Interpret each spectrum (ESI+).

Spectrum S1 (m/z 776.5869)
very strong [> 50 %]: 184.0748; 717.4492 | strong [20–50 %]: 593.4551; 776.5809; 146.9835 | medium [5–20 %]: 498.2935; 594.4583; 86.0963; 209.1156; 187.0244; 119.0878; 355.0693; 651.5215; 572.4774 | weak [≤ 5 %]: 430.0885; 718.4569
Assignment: A weak lead: PC 34:1;O, C42H82NO9P, [M+H]+. A better scan would help confirm this. Elutes at 5.8 min.
Assigned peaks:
86.0963: C5H12N+
146.9835: C4H4O4P+
184.0748: C12H10NO+
187.0244: C7H7O6+
572.4774: C33H67NO4P+
593.4551: C32H66O7P+
776.5809: precursor

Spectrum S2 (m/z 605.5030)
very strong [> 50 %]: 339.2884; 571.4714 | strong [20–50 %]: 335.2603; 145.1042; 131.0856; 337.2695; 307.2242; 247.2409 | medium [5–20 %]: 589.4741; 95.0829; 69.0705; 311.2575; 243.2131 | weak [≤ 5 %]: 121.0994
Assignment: Small ions: 131.0856 C10H11+, 69.0705 C5H9+. No confident formula. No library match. Elutes at 6.4 min.

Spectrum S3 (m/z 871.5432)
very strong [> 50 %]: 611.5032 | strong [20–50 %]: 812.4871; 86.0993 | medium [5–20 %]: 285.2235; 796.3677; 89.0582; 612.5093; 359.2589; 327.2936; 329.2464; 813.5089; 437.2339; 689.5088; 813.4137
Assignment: A weak lead: PI 37:5, C46H79O13P, [M+H]+. Elutes at 5.5 min.
Assigned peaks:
329.2464: C22H33O2+
359.2589: C23H35O3+
437.2339: C27H33O5+
812.4871: C43H73O12P+•

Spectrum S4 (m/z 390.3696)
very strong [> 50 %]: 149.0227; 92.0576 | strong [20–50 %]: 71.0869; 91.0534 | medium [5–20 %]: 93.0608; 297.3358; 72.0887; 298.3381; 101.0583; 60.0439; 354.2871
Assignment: Small ions: 91.0534 C7H7+, 60.0439 C2H6NO+. No confident formula. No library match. Elutes at 5.0 min.

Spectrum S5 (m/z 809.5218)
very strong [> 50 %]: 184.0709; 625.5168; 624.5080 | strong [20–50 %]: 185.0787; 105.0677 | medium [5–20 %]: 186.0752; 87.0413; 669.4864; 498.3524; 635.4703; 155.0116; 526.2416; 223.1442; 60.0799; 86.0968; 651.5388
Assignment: Small ions: 86.0968 C5H12N+, 60.0799 C3H10N+. No confident formula. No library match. Elutes at 5.9 min.

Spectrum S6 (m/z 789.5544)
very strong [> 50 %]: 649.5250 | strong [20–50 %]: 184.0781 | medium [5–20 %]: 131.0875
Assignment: Ion formula probably C46H78O8P+. Another ion of the same compound would help confirm this. Elutes at 6.2 min.

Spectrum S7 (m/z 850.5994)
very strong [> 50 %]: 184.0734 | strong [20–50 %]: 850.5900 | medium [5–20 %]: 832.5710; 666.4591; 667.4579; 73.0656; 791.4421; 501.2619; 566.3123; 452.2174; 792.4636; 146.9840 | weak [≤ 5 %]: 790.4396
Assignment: Likely the lipid PC 40:6;O (C48H84NO9P, [M+H]+). Elutes at 5.6 min.
Assigned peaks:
73.0656: C4H9O+
146.9840: C4H4O4P+
184.0734: C5H15NO4P+
452.2174: C23H35NO6P+
501.2619: C25H42O8P+
667.4579: C37H66NO7P+•
850.5900: precursor

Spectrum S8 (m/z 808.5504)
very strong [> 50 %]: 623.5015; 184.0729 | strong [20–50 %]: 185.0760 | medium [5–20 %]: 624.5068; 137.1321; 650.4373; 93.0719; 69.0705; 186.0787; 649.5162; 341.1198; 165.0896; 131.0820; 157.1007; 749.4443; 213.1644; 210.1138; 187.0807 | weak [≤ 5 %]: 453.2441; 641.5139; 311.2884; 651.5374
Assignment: Small ions: 157.1007 C12H13+, 137.1321 C10H17+, 69.0705 C5H9+. No confident formula. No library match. Elutes at 5.9 min.

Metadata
Acquired on: 6560 Q-TOF LC/MS
Study design: Untargeted LC-HRMS lipidomics platform applied to zebrafish liver tissue.
Run type: pooled QC
Title: Lipidomics of zebrafish liver tissues
